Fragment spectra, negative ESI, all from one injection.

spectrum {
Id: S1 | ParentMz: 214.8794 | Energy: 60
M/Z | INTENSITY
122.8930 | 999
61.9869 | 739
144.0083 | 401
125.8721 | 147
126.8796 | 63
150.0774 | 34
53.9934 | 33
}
Likely inorganic or metal-containing ion. This scan alone may not settle the call. Elutes at 485 s.

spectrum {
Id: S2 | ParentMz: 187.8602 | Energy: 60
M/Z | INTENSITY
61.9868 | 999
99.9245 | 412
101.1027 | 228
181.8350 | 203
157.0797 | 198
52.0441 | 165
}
Likely inorganic or metal-containing ion. Elutes at 492 s.

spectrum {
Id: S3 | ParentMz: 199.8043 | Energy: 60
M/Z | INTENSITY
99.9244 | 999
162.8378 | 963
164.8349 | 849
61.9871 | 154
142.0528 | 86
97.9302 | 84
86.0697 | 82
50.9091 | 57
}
Likely inorganic or metal-containing ion. Elutes at 494 s.

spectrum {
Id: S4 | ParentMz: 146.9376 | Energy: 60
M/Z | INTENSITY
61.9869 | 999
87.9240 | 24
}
Likely inorganic or metal-containing ion. The spectrum may be mixed. Elutes at 488 s.

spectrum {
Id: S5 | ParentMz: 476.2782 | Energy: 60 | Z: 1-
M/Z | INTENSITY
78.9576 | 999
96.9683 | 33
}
Ion formula probably C23H43NO7P-. This scan alone may not settle the call. Elutes at 485 s.

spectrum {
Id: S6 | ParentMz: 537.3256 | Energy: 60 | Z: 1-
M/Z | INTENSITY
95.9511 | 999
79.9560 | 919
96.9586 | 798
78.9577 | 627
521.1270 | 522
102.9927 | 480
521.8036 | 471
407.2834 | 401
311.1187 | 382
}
Ion formula probably C30H49O6S-. This spectrum alone may not be enough to confirm it. Elutes at 483 s.

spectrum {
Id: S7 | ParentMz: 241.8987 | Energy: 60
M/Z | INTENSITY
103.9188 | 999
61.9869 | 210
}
Likely inorganic or metal-containing ion. Elutes at 485 s.

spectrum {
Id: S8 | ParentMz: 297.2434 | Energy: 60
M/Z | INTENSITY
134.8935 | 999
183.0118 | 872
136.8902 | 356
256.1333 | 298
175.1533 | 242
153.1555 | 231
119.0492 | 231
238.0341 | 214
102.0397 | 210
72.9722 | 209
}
Ion formula probably C18H33O3-. This scan alone may not settle the call. Some main peaks are unassigned, so the spectrum may be mixed. Elutes at 492 s.

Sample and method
Sample origin: Rattus norvegicus
Acquired on: Thermo Q Exactive Orbitrap
Treatment: normal saline (CCl4 model control)
Time: 2 weeks
Material: feces
Health: CCl4-induced liver fibrosis
Run details: sample source: normal saline
Dataset: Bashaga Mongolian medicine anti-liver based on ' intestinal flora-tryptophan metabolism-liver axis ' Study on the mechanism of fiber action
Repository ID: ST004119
